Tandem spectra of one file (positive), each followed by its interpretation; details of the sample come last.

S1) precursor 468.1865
151.0754/14 = C9H11O2+; 177.0547/42 = C10H9O3+; 179.0703/29 = C10H11O3+; 180.0781/32 = C10H12O3+•; 181.0860/23 = C10H13O3+; 191.0703/21 = C11H11O3+
192.0781/100 = C11H12O3+•; 197.0446/67 = C9H9O5+; 209.0807/14 = C11H13O4+; 377.1230/16 = C19H21O8+ (loss of C3H9NO2)
ID: Ion formula probably C22H30NO10+. It comes off at 3.0 min.

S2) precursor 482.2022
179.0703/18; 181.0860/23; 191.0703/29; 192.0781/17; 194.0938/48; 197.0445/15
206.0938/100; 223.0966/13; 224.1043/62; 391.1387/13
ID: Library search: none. Formula candidates: C23H32NO10+, score 0.86. Under C23H32NO10+: fragments: 391.1387 C20H23O8+, 223.0966 C12H15O4+, 197.0445 C9H9O5+, 191.0703 C11H11O3+, 181.0860 C10H13O3+, 179.0703 C10H11O3+. Neutral losses: C3H9NO2 to 391.1387. It comes off at 3.2 min.

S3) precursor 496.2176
179.0702/14 = C10H11O3+; 181.0858/23 = C10H13O3+; 191.0702/29 = C11H11O3+; 192.0781/16 = C11H12O3+•; 194.0937/41 = C11H14O3+•; 196.1093/12 = C11H16O3+•
206.0937/100 = C12H14O3+•; 211.0600/59 = C10H11O5+; 223.0964/14 = C12H15O4+; 224.1042/57 = C12H16O4+•
ID: Ion formula probably C24H34NO10+. Another ion of the same compound would help confirm this. It comes off at 3.5 min.

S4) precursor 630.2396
177.0545/13 = C10H9O3+; 180.0784/8; 181.0495/25 = C9H9O4+; 181.0858/12 = C10H13O3+; 191.0704/10 = C11H11O3+; 192.0782/25 = C11H12O3+•
197.0445/29 = C9H9O5+; 209.0811/8 = C11H13O4+; 359.0969/100; 377.1246/8 = C19H21O8+
ID: Ion formula probably C28H40NO15+. It comes off at 2.8 min.

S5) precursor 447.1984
83.0498/100 = C5H7O+; 101.0602/14 = C5H9O2+; 132.0445/22 = C8H6NO+; 150.0552/8 = C8H8NO2+; 168.0656/9 = C8H10NO3+; 186.0760/8 = C8H12NO4+
250.1073/51 = C13H16NO4+; 268.1181/17 = C13H18NO5+
ID: Ion formula probably C19H31N2O10+. Another ion of the same compound would help confirm this. It comes off at 3.2 min.

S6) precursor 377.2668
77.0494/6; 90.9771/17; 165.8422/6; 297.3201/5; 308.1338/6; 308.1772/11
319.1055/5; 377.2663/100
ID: The ion is C21H38NaO4+. Another ion of the same compound would help confirm this. It comes off at 7.6 min.

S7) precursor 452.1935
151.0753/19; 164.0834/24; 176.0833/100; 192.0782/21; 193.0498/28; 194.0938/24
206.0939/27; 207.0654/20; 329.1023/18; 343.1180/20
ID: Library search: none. No formula scored well. It comes off at 3.1 min.

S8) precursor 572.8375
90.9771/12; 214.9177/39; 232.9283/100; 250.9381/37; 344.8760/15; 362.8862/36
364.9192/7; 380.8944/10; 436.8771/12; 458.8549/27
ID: Likely inorganic or metal-containing ion. It comes off at 0.6 min.

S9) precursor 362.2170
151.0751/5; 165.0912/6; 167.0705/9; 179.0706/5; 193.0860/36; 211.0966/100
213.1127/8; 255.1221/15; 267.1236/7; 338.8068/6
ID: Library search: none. Formula candidates: C17H32NO7+, score 0.21. It comes off at 3.3 min.

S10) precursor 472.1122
109.0657/3; 137.0603/4 = C8H9O2+; 154.0624/17 = C8H10O3+•; 180.0868/18 = C6H14NO5+; 181.0494/50 = C9H9O4+; 213.0757/100 = C10H13O5+
ID: Ion formula probably C16H26NO13S+. Another ion of the same compound would help confirm this. It comes off at 3.4 min.

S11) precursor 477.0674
167.0320/7 = C6H8NaO4+; 185.0421/100; 235.0580/13; 397.1104/41
ID: Ion formula probably C16H22NaO13S+. It comes off at 3.4 min.

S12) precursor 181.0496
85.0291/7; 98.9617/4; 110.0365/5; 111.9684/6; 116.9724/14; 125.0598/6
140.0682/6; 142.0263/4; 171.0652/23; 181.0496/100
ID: The ion is C9H9O4+. Possibly formed in the source. It comes off at 2.8 min.

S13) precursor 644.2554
181.0498/23 = C9H9O4+; 181.0857/27 = C10H13O3+; 191.0702/31 = C11H11O3+; 194.0939/28 = C11H14O3+•; 197.0446/43 = C9H9O5+; 206.0938/96 = C12H14O3+•
223.0969/20 = C12H15O4+; 224.1041/76 = C12H16O4+•; 359.0974/100 = C15H19O10+; 373.1287/38 = C20H21O7+
ID: Ion formula probably C29H42NO15+. It comes off at 2.9 min.

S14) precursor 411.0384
284.0679/9; 312.0623/5; 316.0576/20; 330.0732/11; 331.0812/100 = C17H15O7+ (loss of SO3); 411.0374/3 = C17H15O10S+ precursor
ID: [M+H]+ of C17H14O10S; a weak lead is Rhamnazin 3-O-sulfate, COc1cc(O)c2c(=O)c(OS(=O)(=O)O)c(-c3ccc(O)c(OC)c3)oc2c1 or something close to it. Likely class: Flavonoids. It comes off at 3.9 min.

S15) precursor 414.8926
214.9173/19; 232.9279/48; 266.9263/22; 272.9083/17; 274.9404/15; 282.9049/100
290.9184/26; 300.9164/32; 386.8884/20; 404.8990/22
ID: Likely inorganic or metal-containing ion. It comes off at 0.6 min.

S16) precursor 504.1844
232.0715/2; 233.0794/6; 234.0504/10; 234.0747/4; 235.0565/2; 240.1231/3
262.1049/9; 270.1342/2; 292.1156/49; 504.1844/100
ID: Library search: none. No formula scored well. It comes off at 3.3 min.

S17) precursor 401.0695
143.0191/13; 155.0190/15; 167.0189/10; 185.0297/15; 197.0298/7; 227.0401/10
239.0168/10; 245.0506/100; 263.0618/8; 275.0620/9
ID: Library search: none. Formula candidates: C14H18NaO12+, score 0.58; C9H22O15P+, score 0.41. Top candidate: [M+Na]+ of C14H18O12. Under C14H18NaO12+: fragment formulas: 275.0620 C7H15O11+, 263.0618 C6H15O11+, 245.0506 C6H13O10+, 239.0168 C8H8NaO7+, 227.0401 C6H11O9+, 197.0298 C5H9O8+, 185.0297 C4H9O8+, 167.0189 C4H7O7+, 155.0190 C3H7O7+, 143.0191 C2H7O7+. Neutral losses: C6H10O5 to 239.0168. It comes off at 0.7 min.

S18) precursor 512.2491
123.0444/9 = C7H7O2+; 140.0470/13 = C7H8O3+•; 141.0549/13 = C7H9O3+; 151.0755/7 = C9H11O2+; 155.0703/47 = C8H11O3+; 167.0703/100 = C9H11O3+
181.0862/6 = C10H13O3+; 195.0654/9 = C10H11O4+; 209.0813/13 = C11H13O4+; 227.0916/32 = C11H15O5+
ID: Ion formula probably C25H38NO10+. It comes off at 3.0 min.

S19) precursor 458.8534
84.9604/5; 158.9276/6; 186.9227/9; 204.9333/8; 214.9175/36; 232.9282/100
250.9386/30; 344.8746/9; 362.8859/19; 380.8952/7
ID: Likely inorganic or metal-containing ion. It comes off at 0.6 min.

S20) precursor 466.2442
105.0704/6 = C8H9+; 151.0751/8 = C9H11O2+; 161.0599/10 = C10H9O2+; 163.0753/10 = C10H11O2+; 165.0912/9 = C10H13O2+; 181.0861/12 = C10H13O3+
189.0913/11 = C12H13O2+; 193.0861/59 = C11H13O3+; 207.1016/14 = C12H15O3+; 211.0966/100 = C11H15O4+
ID: Ion formula probably C24H36NO8+. It comes off at 3.2 min.

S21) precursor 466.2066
151.0752/12 = C9H11O2+; 162.0678/10; 164.0833/15 = C10H12O2+•; 176.0832/100 = C11H12O2+•; 193.0859/20 = C11H13O3+; 194.0939/13 = C11H14O3+•
206.0939/10 = C12H14O3+•; 207.0652/14 = C11H11O4+; 211.0602/49 = C10H11O5+; 343.1176/12
ID: Ion formula probably C23H32NO9+. A better scan would help confirm this. It comes off at 3.4 min.

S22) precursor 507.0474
125.0600/11 = C7H9O2+; 153.0547/53 = C8H9O3+; 154.0627/10; 170.0573/8; 185.0810/100 = C9H13O4+
ID: Ion formula probably C15H23O15S2+. It comes off at 3.3 min.

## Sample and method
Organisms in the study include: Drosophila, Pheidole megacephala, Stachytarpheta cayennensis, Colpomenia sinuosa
Instrument: Q Exactive
Run details: extract: methanol-water (7:3); latitude and longitude as deposited: 21.63 N, 158.05 W; method: C18 reverse phase, positive mode, Q Exactive
Dataset: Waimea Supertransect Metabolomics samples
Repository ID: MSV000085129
